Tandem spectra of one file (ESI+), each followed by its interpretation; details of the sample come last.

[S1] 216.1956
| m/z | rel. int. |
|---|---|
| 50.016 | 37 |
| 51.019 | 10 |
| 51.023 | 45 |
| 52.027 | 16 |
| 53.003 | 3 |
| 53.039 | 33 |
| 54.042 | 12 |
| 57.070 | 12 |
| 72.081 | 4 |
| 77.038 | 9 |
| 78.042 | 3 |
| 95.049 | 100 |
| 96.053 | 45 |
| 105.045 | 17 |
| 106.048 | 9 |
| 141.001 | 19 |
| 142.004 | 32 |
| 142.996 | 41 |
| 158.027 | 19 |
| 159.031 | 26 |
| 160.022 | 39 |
Ion formula C12H26NO2+; adduct and structure open. Another ion of the same compound would help confirm this. Much of the strong signal is not assigned to this ion. tR 507 s.

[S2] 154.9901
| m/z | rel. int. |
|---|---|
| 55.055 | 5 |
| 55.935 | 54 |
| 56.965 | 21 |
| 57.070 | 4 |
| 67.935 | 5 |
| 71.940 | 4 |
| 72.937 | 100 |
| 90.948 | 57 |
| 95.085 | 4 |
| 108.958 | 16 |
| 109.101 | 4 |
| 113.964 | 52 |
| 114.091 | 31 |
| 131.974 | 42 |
Reads as inorganic or metal-containing ion. (p = 0.80). tR 509 s.

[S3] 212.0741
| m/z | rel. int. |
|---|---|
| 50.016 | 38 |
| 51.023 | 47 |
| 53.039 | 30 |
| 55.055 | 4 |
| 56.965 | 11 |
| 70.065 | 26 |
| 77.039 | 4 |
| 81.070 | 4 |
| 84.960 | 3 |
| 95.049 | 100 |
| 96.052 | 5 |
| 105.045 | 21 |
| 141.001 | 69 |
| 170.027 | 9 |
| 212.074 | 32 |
Ion formula probably C10H14NO2S+. (p = 0.54). tR 513 s.
Possible structures for C10H13NO2S [M+H]+ (probability): 44% 1-(benzenesulfonyl)pyrrolidine, O=S(=O)(c1ccccc1)N1CCCC1; 56% none of these
Fragment ions: 50.016 C4H2+•; 51.023 C4H3+ loss of C6H11NO2S; 53.039 C4H5+ loss of C6H9NO2S; 55.055 C4H7+ loss of C6H7NO2S; 70.065 C4H8N+ loss of C6H6O2S; 95.049 C6H7O+ loss of C4H7NOS; 141.001 C6H5O2S+ loss of C4H9N; 170.027 C7H8NO2S+ loss of C3H6; 212.074 C10H14NO2S+ (precursor)

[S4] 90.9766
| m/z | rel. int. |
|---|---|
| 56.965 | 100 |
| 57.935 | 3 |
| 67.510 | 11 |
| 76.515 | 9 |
Reads as inorganic or metal-containing ion. (p = 0.80). tR 512 s.

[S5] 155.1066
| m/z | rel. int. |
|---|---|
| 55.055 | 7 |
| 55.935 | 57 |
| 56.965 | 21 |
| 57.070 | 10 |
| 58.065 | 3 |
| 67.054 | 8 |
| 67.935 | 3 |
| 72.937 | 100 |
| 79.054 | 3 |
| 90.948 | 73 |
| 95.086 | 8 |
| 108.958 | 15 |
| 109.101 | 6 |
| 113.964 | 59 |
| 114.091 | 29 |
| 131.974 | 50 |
Ion formula probably C9H15O2+. Much of the strong signal is not assigned to this ion. tR 511 s.

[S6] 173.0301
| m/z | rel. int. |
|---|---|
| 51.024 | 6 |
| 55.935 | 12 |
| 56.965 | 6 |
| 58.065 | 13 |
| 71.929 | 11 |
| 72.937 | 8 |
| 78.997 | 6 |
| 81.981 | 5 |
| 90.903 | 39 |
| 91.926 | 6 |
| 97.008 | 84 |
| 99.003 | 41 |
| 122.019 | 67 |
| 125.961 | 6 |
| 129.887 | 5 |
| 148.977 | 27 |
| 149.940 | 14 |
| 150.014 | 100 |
Not annotated. tR 507 s.

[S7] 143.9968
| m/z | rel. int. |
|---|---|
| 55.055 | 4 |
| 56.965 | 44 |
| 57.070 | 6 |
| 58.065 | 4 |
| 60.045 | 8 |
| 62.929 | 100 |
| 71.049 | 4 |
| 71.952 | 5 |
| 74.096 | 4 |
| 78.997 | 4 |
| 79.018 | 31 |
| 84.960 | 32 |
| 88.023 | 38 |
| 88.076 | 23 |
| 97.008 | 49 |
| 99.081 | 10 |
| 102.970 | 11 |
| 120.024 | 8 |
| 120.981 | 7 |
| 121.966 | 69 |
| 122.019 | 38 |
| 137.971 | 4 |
Reads as inorganic or metal-containing ion. This scan alone may not settle the call. (p = 0.78). tR 510 s.

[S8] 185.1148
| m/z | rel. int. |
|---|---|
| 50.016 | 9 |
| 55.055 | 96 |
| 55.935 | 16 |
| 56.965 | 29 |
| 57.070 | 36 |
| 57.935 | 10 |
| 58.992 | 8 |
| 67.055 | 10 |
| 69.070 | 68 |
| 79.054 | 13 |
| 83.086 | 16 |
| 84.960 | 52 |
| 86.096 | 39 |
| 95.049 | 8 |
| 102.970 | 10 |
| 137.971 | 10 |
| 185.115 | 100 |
Fragments with one fitting formula: 57.070 C4H9+. tR 512 s.

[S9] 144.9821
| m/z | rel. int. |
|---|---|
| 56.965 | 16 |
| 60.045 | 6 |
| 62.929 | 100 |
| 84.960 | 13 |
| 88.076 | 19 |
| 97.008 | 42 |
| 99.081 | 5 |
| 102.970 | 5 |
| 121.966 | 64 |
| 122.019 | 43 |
No annotation. tR 509 s.

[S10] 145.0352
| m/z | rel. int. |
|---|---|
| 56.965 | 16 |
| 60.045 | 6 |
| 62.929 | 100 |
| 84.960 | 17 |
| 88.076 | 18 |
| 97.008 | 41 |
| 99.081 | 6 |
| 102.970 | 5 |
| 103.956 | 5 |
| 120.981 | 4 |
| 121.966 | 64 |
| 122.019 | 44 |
Unassigned. tR 513 s.

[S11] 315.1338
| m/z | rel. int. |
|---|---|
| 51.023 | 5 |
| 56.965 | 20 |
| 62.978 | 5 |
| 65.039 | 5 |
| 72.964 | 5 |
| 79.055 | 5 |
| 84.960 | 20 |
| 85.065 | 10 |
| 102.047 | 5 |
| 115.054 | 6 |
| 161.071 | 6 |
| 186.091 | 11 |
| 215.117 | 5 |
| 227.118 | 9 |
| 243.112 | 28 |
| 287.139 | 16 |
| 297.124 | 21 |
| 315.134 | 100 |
Ion formula probably C17H19N2O4+. This scan alone may not settle the call. (p = 0.68). tR 509 s.
Fragment ions: 51.023 C4H3+; 65.039 C5H5+; 79.055 C6H7+; 85.065 C5H9O+; 102.047 C8H6+•; 115.054 C9H7+; 161.071 C9H9N2O+ loss of C8H10O3; 186.091 C12H12NO+ loss of C5H7NO3; 215.117 C13H15N2O+ loss of C4H4O3; 227.118 C14H15N2O+ loss of C3H4O3; 243.112 C14H15N2O2+ loss of C3H4O2; 287.139 C16H19N2O3+ loss of CO; 297.124 C17H17N2O3+ loss of H2O; 315.134 C17H19N2O4+ (precursor)

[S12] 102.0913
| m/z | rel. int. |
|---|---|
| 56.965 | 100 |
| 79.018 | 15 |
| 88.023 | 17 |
Ion formula probably C5H12NO+. Another ion of the same compound would help confirm this. Much of the strong signal is not assigned to this ion. tR 512 s.

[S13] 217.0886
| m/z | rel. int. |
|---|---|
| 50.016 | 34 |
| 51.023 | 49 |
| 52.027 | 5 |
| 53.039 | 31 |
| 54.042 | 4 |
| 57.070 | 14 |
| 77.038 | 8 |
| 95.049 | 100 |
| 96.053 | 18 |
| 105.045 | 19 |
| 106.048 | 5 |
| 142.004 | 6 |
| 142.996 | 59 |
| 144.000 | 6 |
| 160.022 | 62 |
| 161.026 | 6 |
Fragments with one fitting formula: 57.070 C4H9+, 53.039 C4H5+, 51.023 C4H3+. tR 508 s.

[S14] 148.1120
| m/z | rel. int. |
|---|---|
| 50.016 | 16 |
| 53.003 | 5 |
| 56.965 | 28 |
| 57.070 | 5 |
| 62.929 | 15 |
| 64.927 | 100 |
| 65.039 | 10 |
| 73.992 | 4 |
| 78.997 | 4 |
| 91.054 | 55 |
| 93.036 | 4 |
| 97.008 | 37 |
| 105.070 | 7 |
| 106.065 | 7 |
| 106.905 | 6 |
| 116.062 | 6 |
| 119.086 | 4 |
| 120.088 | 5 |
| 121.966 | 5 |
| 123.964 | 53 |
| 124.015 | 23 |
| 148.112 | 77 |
Ion formula probably C10H14N+. This spectrum alone may not be enough to confirm it. Much of the strong signal is not assigned to this ion. tR 511 s.

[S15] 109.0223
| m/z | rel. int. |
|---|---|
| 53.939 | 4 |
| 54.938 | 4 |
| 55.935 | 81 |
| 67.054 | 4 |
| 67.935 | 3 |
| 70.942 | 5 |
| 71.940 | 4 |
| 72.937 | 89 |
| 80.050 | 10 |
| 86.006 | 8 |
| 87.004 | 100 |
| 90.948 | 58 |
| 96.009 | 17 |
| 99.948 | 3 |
Reads as inorganic or metal-containing ion. (p = 0.80). tR 508 s.

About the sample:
Organism or sample type: Homo sapiens
Acquired on: Q Exactive
Clinical group: first episode psychosis
Material: plasma
Title: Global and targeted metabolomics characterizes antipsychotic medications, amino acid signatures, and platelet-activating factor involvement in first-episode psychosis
